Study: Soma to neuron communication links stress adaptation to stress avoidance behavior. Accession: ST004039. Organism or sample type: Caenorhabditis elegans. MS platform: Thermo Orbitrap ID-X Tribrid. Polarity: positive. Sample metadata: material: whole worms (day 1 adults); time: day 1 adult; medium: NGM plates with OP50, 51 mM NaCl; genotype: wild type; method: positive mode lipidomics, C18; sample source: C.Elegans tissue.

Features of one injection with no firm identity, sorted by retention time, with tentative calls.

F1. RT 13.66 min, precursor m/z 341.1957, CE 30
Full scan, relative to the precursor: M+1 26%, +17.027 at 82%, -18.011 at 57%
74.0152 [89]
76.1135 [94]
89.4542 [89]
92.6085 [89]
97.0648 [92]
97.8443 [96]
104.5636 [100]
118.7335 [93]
Ion formula probably C18H29O6+. A better scan would help confirm this. Some main peaks are unassigned, so the spectrum may be mixed.

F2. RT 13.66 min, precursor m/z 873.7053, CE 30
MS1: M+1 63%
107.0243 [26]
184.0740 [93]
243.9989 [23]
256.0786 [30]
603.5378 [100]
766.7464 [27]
Ion formula probably C49H98N2O8P+.

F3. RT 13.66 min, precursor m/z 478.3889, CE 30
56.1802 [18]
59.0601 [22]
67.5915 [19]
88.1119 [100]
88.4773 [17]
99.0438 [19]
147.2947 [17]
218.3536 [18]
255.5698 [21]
Ion formula probably C29H52NO4+. Some main peaks are unassigned, so the spectrum may be mixed. The spectrum may be mixed.

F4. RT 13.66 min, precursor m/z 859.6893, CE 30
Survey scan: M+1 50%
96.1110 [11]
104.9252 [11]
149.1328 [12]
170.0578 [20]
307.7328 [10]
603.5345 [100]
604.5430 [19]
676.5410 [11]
Likely the lipid PC 40:2 (C48H92NO8P, [M+NH4]+). A better scan would help confirm this. Estimated probability 0.73.
Peaks: 149.1328 = C11H17+; 170.0578 = C4H13NO4P+; 603.5345 = C39H71O4+; 604.5430 = C35H75NO4P+

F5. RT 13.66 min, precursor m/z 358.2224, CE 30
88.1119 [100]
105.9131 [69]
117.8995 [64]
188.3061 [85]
Ion formula probably C18H32NO6+. Another ion of the same compound would help confirm this. Some main peaks are unassigned, so the spectrum may be mixed. The spectrum may be mixed.

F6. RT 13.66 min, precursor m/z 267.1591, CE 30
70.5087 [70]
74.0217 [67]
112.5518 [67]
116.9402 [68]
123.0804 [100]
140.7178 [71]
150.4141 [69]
Ion formula probably C15H23O4+. A better scan would help confirm this. Some main peaks are unassigned, so the spectrum may be mixed.

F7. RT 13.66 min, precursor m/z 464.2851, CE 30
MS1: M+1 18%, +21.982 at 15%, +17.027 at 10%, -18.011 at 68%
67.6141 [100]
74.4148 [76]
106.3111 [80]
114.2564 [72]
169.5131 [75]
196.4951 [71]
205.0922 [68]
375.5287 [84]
Ion formula probably C22H42NO9+. Another ion of the same compound would help confirm this. Some main peaks are unassigned, so the spectrum may be mixed.

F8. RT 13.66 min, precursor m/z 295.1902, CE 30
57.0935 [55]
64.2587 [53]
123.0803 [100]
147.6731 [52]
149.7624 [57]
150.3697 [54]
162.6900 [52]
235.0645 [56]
Ion formula probably C17H27O4+. A better scan would help confirm this. Some main peaks are unassigned, so the spectrum may be mixed. The spectrum may be mixed.
